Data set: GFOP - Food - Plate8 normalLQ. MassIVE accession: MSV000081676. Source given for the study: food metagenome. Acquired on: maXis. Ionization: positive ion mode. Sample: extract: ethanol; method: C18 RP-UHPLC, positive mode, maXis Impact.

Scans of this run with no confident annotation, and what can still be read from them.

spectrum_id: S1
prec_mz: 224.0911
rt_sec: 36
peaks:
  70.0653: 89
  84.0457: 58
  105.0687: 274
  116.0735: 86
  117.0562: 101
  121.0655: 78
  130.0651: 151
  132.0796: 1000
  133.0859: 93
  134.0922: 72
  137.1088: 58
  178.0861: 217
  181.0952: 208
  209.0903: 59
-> [M+H]+ of C11H13NO4; best candidate, uncertain: 2-(carboxymethylamino)-3-phenylpropanoic acid, O=C(O)CNC(Cc1ccccc1)C(=O)O. Likely class: Carboxylic acids and derivatives. Confidence 0.58.
Chance of each structure for C11H13NO4 [M+H]+: 2-(carboxymethylamino)-3-phenylpropanoic acid, O=C(O)CNC(Cc1ccccc1)C(=O)O: 58%; not listed: 42%
Fragment ions: 178.0861 C10H12NO2+ (loss of CH2O2); 132.0796 C9H10N+ (loss of C2H4O4); 130.0651 C9H8N+ (loss of C2H6O4); 121.0655 C8H9O+ (loss of C3H5NO3); 117.0562 C8H7N+•; 105.0687 C8H9+ (loss of C3H5NO4); 70.0653 C4H8N+ (loss of C7H6O4)

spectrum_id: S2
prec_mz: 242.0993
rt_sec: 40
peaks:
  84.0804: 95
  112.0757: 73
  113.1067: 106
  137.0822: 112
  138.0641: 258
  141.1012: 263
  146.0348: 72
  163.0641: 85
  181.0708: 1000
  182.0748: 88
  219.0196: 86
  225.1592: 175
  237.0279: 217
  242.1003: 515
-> [M+Na]+ of C9H17NO5, probably pantothenic acid, CC(C)(CO)C(O)C(=O)NCCC(=O)O. Likely class: Organooxygen compounds. This ion alone may not settle the call. Confidence 0.88.
Fragment ions: 242.1003 C9H17NNaO5+ precursor; 137.0822 C8H11NO+•; 112.0757 C6H10NO+ (loss of C3H7NaO4); 84.0804 C5H10N+ (loss of C4H7NaO5)

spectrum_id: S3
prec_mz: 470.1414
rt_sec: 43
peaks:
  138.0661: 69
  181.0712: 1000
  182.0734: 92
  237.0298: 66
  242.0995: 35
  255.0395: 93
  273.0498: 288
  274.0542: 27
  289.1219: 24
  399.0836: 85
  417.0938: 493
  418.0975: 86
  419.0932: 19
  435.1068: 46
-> Candidate ion formulas, none certain: C17H29NO12P+ 0.11. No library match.

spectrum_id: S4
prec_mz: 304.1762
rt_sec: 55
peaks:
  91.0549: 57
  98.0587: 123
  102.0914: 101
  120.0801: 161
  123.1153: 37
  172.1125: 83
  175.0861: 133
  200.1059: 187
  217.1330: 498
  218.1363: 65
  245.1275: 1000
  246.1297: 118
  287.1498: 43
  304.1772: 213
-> Likely N=C(N)NCCCC1NC(=O)C(Cc2ccccc2)NC1=O or a close isomer (C15H21N5O2, [M+H]+). Likely class: Carboxylic acids and derivatives. Confidence 0.74.
Chance of each structure for C15H21N5O2 [M+H]+: N=C(N)NCCCC1NC(=O)C(Cc2ccccc2)NC1=O: 74%; not listed: 26%
Fragment ions: 304.1772 C15H22N5O2+ precursor; 287.1498 C15H19N4O2+ (loss of NH3); 245.1275 C14H17N2O2+ (loss of CH5N3); 217.1330 C13H17N2O+ (loss of C2H5N3O); 200.1059 C13H14NO+ (loss of C2H8N4O); 175.0861 C10H11N2O+ (loss of C5H11N3O); 172.1125 C12H14N+ (loss of C3H8N4O2); 120.0801 C8H10N+ (loss of C7H12N4O2); 102.0914 C5H12NO+; 98.0587 C5H8NO+; 91.0549 C7H7+

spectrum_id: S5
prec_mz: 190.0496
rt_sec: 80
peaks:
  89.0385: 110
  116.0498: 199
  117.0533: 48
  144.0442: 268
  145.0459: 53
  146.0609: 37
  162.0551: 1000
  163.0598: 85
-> [M+H]+ of C10H7NO3, probably Kynurenic acid, O=C(O)c1cc(=O)c2ccccc2[nH]1. Likely class: Quinolines and derivatives. Confidence 0.79.
Chance of each structure for C10H7NO3 [M+H]+: Kynurenic acid, O=C(O)c1cc(=O)c2ccccc2[nH]1: 79%; 8-hydroxy-2-quinolinecarboxylic acid, O=C(O)c1ccc2cccc(O)c2n1: 5%; not listed: 16%
Fragment ions: 162.0551 C9H8NO2+ (loss of CO); 144.0442 C9H6NO+ (loss of CH2O2); 116.0498 C8H6N+ (loss of C2H2O3); 89.0385 C7H5+ (loss of C3H3NO3)

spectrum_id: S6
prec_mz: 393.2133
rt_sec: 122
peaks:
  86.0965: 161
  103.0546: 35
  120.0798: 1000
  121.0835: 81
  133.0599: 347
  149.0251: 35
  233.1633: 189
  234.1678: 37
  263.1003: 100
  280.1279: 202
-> Tentatively Leu-Phe-Asn, CC(C)CC(N)C(=O)NC(Cc1ccccc1)C(=O)NC(CC(N)=O)C(=O)O or a related isomer (C19H28N4O5, [M+H]+). Likely class: Polypeptides. Confidence 0.52.
Chance of each structure for C19H28N4O5 [M+H]+: Leu-Phe-Asn, CC(C)CC(N)C(=O)NC(Cc1ccccc1)C(=O)NC(CC(N)=O)C(=O)O: 7%; Ile-Phe-Asn, CCC(C)C(N)C(=O)NC(Cc1ccccc1)C(=O)NC(CC(N)=O)C(=O)O: 4%; not listed: 89%
Fragment ions: 280.1279 C13H18N3O4+ (loss of C6H11NO); 263.1003 C13H15N2O4+ (loss of C6H14N2O); 233.1633 C14H21N2O+ (loss of C5H8N2O4); 133.0599 C4H9N2O3+; 120.0798 C8H10N+; 86.0965 C5H12N+

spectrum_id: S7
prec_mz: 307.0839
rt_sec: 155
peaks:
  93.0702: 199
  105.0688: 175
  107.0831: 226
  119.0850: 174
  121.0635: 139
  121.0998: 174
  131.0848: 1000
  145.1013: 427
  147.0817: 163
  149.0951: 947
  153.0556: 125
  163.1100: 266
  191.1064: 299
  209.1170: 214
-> Likely formula C12H18O7S ([M+H]+, ion C12H19O7S+). Confidence 0.89.
Chance of each structure for C12H18O7S [M+H]+: Sulfo jasmonate, O=C(O)CC1CCC(=O)C1CC=CCCOS(=O)(=O)O: 30%; CC(C=CCC1C(=O)CCC1CC(=O)O)OS(=O)(=O)O: 13%; not listed: 57%
Fragment ions: 209.1170 C12H17O3+ (loss of H2O4S); 163.1100 C11H15O+ (loss of CH4O6S); 149.0951 C10H13O+ (loss of C2H6O6S); 145.1013 C11H13+ (loss of CH6O7S); 131.0848 C10H11+ (loss of C2H8O7S); 121.0998 C9H13+ (loss of C3H6O7S); 121.0635 C8H9O+ (loss of C4H10O6S); 119.0850 C9H11+ (loss of C3H8O7S); 105.0688 C8H9+; 93.0702 C7H9+

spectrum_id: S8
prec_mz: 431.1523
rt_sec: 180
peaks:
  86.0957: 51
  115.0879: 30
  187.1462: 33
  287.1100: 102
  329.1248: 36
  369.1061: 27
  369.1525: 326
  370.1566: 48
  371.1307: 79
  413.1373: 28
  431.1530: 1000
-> Precursor loses C2H4O2 to 371.1307. By mass alone: 86.0957 C5H12N+. No formula scored well. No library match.

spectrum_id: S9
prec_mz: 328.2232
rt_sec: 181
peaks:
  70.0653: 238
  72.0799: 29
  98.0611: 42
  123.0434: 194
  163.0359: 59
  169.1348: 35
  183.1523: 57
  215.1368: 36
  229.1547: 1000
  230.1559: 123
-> Tentatively Diprotin B, CC(C)CC(NC(=O)C1CCCN1C(=O)C(N)C(C)C)C(=O)O or a related isomer (C16H29N3O4, [M+H]+). Likely class: Carboxylic acids and derivatives. Confidence 0.52.
Chance of each structure for C16H29N3O4 [M+H]+: Diprotin B, CC(C)CC(NC(=O)C1CCCN1C(=O)C(N)C(C)C)C(=O)O: 30%; CCC(C)C(NC(=O)C1CCCN1C(=O)C(N)C(C)C)C(=O)O: 11%; not listed: 59%
Fragment ions: 229.1547 C11H21N2O3+ (loss of C5H9NO); 123.0434 C7H7O2+; 70.0653 C4H8N+

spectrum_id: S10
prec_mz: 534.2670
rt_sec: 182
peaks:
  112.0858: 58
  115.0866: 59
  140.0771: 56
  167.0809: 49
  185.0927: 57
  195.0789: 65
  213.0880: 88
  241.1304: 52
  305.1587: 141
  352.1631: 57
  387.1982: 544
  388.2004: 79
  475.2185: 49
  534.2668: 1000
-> Likely formula C24H35N7O7 ([M+H]+, ion C24H36N7O7+). Confidence 0.89.
Chance of each structure for C24H35N7O7 [M+H]+: CC(O)C(NC(=O)C1CCC(=O)N1)C(=O)NC(CCCNC(=N)N)C(=O)NC(Cc1ccccc1)C(=O)O (in silico): 17%; not listed: 83%
Fragment ions: 534.2668 C24H36N7O7+ precursor; 475.2185 C23H31N4O7+ (loss of CH5N3); 352.1631 C20H22N3O3+ (loss of C4H14N4O4); 213.0880 C10H9N6+; 195.0789 C14H11O+; 185.0927 C8H13N2O3+; 167.0809 C8H11N2O2+; 115.0866 C5H11N2O+; 112.0858 C5H10N3+

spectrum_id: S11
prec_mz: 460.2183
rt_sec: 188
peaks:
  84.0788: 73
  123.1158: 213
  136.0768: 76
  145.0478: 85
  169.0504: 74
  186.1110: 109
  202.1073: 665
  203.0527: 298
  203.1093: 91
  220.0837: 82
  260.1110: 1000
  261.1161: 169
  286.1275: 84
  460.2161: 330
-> Best ion formula, uncertain: C21H34NO10+. Confidence 0.58.
Chance of each structure for C21H33NO10 [M+H]+: CC1(C)CC(OC(=O)CCC(=O)O)CC(C)(C)N1CCOC(=O)CCC(=O)OCC(=O)O (in silico): 11%; not listed: 89%
Fragment ions: 460.2161 C21H34NO10+ precursor; 286.1275 C13H20NO6+ (loss of C8H14O4); 260.1110 C11H18NO6+; 203.0527 C8H11O6+; 202.1073 C9H16NO4+; 186.1110 C9H16NO3+; 145.0478 C6H9O4+; 123.1158 C9H15+

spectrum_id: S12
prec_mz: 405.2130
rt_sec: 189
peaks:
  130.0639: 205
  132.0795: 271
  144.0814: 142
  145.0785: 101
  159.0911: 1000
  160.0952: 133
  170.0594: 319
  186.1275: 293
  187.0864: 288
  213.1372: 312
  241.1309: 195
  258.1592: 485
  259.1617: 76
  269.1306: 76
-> Tentatively CC(C)C(NC(=O)C(N)Cc1c[nH]c2ccccc12)C(=O)NC(C(=O)O)C(C)O or a related isomer (C20H28N4O5, [M+H]+). Confidence 0.64.
Chance of each structure for C20H28N4O5 [M+H]+: CC(C)C(NC(=O)C(N)Cc1c[nH]c2ccccc12)C(=O)NC(C(=O)O)C(C)O: 64%; not listed: 36%
Fragment ions: 258.1592 C15H20N3O+ (loss of C5H9NO4); 241.1309 C15H17N2O+ (loss of C5H12N2O4); 213.1372 C14H17N2+ (loss of C6H12N2O5); 187.0864 C11H11N2O+; 186.1275 C13H16N+; 170.0594 C11H8NO+; 159.0911 C10H11N2+; 144.0814 C10H10N+; 132.0795 C9H10N+; 130.0639 C9H8N+

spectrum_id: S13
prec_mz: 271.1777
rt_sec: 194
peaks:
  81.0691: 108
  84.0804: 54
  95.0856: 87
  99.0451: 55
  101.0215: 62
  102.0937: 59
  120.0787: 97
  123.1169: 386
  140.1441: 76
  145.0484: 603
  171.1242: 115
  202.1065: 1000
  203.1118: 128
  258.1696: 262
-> By mass alone: 123.1169 C9H15+, 95.0856 C7H11+, 84.0804 C5H10N+, 81.0691 C6H9+. No formula scored well. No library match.

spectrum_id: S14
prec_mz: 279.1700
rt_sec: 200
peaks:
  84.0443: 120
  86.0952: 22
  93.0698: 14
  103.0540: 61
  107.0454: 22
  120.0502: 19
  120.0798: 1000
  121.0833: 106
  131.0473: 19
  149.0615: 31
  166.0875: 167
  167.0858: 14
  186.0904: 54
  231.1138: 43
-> Tentatively 2-[[(2S)-2-amino-3-phenylpropanoyl]amino]hexanoic acid, CCCCC(NC(=O)C(N)Cc1ccccc1)C(=O)O or a related isomer (C15H22N2O3, [M+H]+). Likely class: Carboxylic acids and derivatives. Confidence 0.52.
Fragment ions: 186.0904 C12H12NO+ (loss of C3H11NO2); 120.0798 C8H10N+ (loss of C7H13NO3); 103.0540 C8H7+ (loss of C7H16N2O3); 84.0443 C4H6NO+ (loss of C11H17NO2)

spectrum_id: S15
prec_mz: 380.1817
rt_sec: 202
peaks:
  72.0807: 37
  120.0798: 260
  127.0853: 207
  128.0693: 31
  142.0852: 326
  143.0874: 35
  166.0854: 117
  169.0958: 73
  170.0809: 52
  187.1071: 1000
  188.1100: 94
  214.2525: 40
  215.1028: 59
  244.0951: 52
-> Tentatively Asp-Val-Phe, CC(C)C(NC(=O)C(N)CC(=O)O)C(=O)NC(Cc1ccccc1)C(=O)O or a related isomer (C18H25N3O6, [M+H]+). Likely class: Polypeptides. Confidence 0.70.
Chance of each structure for C18H25N3O6 [M+H]+: Asp-Val-Phe, CC(C)C(NC(=O)C(N)CC(=O)O)C(=O)NC(Cc1ccccc1)C(=O)O: 70%; not listed: 30%
Fragment ions: 244.0951 C14H14NO3+ (loss of C4H12N2O3); 215.1028 C9H15N2O4+ (loss of C9H11NO2); 187.1071 C8H15N2O3+ (loss of C10H11NO3); 170.0809 C8H12NO3+; 169.0958 C8H13N2O2+; 166.0854 C9H12NO2+; 142.0852 C7H12NO2+; 127.0853 C6H11N2O+; 120.0798 C8H10N+

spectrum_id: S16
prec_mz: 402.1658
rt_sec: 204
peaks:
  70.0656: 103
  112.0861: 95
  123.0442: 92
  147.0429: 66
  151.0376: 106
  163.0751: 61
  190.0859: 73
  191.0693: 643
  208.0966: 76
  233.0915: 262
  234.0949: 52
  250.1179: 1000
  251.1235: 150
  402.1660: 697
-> Likely formula C20H23N3O6 ([M+H]+, ion C20H24N3O6+). Confidence 0.78.
Fragment ions: 402.1660 C20H24N3O6+ precursor; 250.1179 C12H16N3O3+ (loss of C8H8O3); 233.0915 C12H13N2O3+ (loss of C8H11NO3); 208.0966 C11H14NO3+ (loss of C9H10N2O3); 191.0693 C11H11O3+; 190.0859 C11H12NO2+; 163.0751 C10H11O2+; 151.0376 C8H7O3+; 147.0429 C9H7O2+; 123.0442 C7H7O2+; 112.0861 C5H10N3+; 70.0656 C4H8N+

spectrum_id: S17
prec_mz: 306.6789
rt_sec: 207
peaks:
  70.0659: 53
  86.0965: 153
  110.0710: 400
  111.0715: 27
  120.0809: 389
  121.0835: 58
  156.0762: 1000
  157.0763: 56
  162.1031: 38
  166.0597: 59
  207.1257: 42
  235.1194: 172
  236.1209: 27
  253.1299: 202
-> By mass alone: 86.0965 C5H12N+, 70.0659 C4H8N+. No formula scored well. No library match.

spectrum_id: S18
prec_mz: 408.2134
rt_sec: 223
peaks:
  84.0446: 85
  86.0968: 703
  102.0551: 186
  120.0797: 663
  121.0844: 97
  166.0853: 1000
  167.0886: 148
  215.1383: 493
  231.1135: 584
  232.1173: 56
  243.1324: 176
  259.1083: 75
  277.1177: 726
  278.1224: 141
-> Likely formula C20H29N3O6 ([M+H]+, ion C20H30N3O6+). Confidence 1.00.
Chance of each structure for C20H29N3O6 [M+H]+: Ile-Glu-Phe, CCC(C)C(N)C(=O)NC(CCC(=O)O)C(=O)NC(Cc1ccccc1)C(=O)O: 17%; Leu-Glu-Phe, CC(C)CC(N)C(=O)NC(CCC(=O)O)C(=O)NC(Cc1ccccc1)C(=O)O: 13%; not listed: 70%
Fragment ions: 277.1177 C14H17N2O4+ (loss of C6H13NO2); 259.1083 C14H15N2O3+ (loss of C6H15NO3); 243.1324 C11H19N2O4+ (loss of C9H11NO2); 231.1135 C13H15N2O2+ (loss of C7H15NO4); 215.1383 C10H19N2O3+ (loss of C10H11NO3); 166.0853 C9H12NO2+; 120.0797 C8H10N+; 102.0551 C4H8NO2+; 86.0968 C5H12N+; 84.0446 C4H6NO+

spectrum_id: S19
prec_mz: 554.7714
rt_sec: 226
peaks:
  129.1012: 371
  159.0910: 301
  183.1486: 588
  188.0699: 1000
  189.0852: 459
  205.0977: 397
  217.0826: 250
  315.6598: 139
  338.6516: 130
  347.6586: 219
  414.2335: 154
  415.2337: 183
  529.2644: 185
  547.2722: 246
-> No formula scored well. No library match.

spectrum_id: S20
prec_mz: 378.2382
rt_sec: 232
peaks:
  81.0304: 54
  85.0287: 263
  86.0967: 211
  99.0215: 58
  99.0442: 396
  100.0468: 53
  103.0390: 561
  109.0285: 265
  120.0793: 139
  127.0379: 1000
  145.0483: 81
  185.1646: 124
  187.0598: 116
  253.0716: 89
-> Best ion formula, uncertain: C20H32N3O4+. Confidence 0.61.
Fragment ions: 185.1646 C10H21N2O+ (loss of C10H11NO3); 145.0483 C6H9O4+; 127.0379 C6H7O3+; 120.0793 C8H10N+; 109.0285 C6H5O2+; 103.0390 C4H7O3+; 99.0442 C5H7O2+; 86.0967 C5H12N+; 85.0287 C4H5O2+

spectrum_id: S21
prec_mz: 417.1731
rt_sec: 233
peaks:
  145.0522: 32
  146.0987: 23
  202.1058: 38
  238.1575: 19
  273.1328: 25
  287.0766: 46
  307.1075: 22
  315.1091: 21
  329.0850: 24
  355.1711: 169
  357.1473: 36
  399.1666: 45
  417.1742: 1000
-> Ion formula C17H30NaO10+; adduct and structure open. This ion alone may not settle the call.

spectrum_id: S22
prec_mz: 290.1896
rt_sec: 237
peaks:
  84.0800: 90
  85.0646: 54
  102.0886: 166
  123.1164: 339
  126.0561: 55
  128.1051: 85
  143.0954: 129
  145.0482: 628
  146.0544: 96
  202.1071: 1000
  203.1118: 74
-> By mass alone: 123.1164 C9H15+, 84.0800 C5H10N+. No formula scored well. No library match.

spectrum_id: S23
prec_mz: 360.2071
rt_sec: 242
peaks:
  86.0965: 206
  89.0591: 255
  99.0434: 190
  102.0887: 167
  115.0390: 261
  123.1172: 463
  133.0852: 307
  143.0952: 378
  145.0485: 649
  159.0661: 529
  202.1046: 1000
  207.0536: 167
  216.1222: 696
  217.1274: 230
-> By mass alone: 123.1172 C9H15+, 115.0390 C5H7O3+, 89.0591 C4H9O2+, 86.0965 C5H12N+. No formula scored well. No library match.

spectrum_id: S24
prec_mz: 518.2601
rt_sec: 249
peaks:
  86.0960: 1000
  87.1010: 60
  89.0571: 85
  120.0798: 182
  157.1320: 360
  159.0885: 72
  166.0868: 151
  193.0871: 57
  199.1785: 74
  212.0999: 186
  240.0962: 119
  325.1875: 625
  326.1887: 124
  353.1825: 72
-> Likely formula C25H35N5O7 ([M+H]+, ion C25H36N5O7+). Likely class: Polypeptides. Confidence 0.87.
Fragment ions: 240.0962 C10H14N3O4+; 166.0868 C9H12NO2+; 157.1320 C8H17N2O+; 120.0798 C8H10N+; 86.0960 C5H12N+

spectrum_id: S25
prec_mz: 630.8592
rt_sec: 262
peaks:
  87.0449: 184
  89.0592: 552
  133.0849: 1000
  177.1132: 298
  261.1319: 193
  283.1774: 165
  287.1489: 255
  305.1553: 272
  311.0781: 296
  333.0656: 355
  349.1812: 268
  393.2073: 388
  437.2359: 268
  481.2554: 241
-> By mass alone: 89.0592 C4H9O2+, 87.0449 C4H7O2+. No formula scored well. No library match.

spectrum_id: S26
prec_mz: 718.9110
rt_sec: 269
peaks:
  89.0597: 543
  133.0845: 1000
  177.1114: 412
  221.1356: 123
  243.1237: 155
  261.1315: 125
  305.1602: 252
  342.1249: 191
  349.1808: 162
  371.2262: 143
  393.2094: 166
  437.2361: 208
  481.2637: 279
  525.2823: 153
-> By mass alone: 89.0597 C4H9O2+. No formula scored well. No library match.

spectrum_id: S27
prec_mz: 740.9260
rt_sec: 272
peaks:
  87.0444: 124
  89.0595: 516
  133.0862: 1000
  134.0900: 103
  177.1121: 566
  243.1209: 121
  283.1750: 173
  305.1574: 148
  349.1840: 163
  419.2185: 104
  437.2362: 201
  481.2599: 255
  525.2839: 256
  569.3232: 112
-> By mass alone: 133.0862 C6H13O3+, 89.0595 C4H9O2+, 87.0444 C4H7O2+. No formula scored well. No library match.

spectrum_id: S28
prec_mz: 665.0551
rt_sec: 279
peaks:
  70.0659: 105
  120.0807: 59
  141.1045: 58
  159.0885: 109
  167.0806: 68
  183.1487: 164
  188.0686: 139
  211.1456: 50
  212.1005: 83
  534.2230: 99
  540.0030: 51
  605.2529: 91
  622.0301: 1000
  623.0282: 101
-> By mass alone: 120.0807 C8H10N+, 70.0659 C4H8N+. No formula scored well. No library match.

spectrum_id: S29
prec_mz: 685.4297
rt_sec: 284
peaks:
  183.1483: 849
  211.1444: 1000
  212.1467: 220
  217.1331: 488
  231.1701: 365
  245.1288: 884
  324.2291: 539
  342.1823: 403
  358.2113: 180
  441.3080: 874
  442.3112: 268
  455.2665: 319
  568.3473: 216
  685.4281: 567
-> Tentatively CCC(C)C(NC(=O)C(NC(=O)C1CCCN1C(=O)C(Cc1ccccc1)NC(=O)C1CCCN1)C(C)CC)C(=O)NC(C(=O)O)C(C)C or a related isomer (C36H56N6O7, [M+H]+). Likely class: Polypeptides. Confidence 0.52.
Chance of each structure for C36H56N6O7 [M+H]+: CCC(C)C(NC(=O)C(NC(=O)C1CCCN1C(=O)C(Cc1ccccc1)NC(=O)C1CCCN1)C(C)CC)C(=O)NC(C(=O)O)C(C)C: 16%; not listed: 84%
Fragment ions: 685.4281 C36H57N6O7+ precursor; 568.3473 C31H46N5O5+ (loss of C5H11NO2); 455.2665 C25H35N4O4+; 358.2113 C20H28N3O3+; 245.1288 C14H17N2O2+; 231.1701 C11H23N2O3+; 217.1331 C13H17N2O+; 211.1444 C11H19N2O2+; 183.1483 C10H19N2O+
